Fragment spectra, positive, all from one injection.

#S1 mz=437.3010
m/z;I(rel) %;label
437.300;46;C24H41N2O5+ precursor
404.059;4;
403.127;4;
378.796;5;
339.228;19;C18H31N2O4+ loss of C6H10O
321.217;5;C18H29N2O3+ loss of C6H12O2
276.195;33;C17H26NO2+ loss of C7H15NO3
268.210;8;
267.206;69;C15H27N2O2+ loss of C9H14O3
222.184;6;C14H24NO+
205.178;7;
204.175;100;C14H22N+
146.062;4;
138.128;9;C9H16N+
125.096;16;C8H13O+
97.101;17;C7H13+
84.080;4;C5H10N+
83.086;5;C6H11+
-> Tentative composition C24H41N2O5+. (p = 0.64). RT = 5.0 min

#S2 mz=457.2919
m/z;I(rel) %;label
416.284;82;
415.282;100;C24H40NaO4+ loss of C2H2O
322.342;6;
199.809;7;
85.967;5;
-> Tentative composition C26H42NaO5+. (p = 0.79). RT = 5.7 min

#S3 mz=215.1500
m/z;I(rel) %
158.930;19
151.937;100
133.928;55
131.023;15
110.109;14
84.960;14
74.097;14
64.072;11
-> Reads as inorganic or metal-containing ion. A better scan would help confirm this. (p = 0.78). RT = 6.1 min

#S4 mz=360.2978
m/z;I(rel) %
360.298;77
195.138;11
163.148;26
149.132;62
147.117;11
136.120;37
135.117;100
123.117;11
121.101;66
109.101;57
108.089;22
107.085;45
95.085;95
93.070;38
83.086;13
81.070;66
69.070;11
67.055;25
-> [M+H-H2O]+ of C24H40O3; best candidate, uncertain: Lithocholic acid, CC(CCC(=O)O)C1CCC2C3CCC4CC(O)CCC4(C)C3CCC12C. The selected precursor is its M+1 isotope peak. (p = 0.50). RT = 6.8 min

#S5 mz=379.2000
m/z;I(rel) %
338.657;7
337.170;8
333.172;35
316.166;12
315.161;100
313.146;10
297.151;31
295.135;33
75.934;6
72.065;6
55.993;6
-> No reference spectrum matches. Formula candidates: C23H27N2O3+, score 0.13. RT = 7.9 min

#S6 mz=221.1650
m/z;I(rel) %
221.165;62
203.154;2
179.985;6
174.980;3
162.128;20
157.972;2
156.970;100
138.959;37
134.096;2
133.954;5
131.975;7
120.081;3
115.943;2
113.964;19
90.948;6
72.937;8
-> Reads as inorganic or metal-containing ion. (p = 0.80). RT = 8.2 min

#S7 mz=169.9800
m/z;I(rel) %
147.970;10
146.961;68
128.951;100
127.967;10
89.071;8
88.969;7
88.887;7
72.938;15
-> Reads as inorganic or metal-containing ion. (p = 0.80). RT = 9.9 min

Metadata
Sample origin: Rattus
MS platform: Q Exactive
Study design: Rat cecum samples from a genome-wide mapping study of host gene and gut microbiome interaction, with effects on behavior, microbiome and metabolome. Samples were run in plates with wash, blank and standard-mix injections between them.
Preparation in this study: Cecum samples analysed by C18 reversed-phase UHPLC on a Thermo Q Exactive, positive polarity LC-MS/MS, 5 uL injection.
Material: cecum
Method: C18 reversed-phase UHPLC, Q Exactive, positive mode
Data set: SEED - Rat Cecum
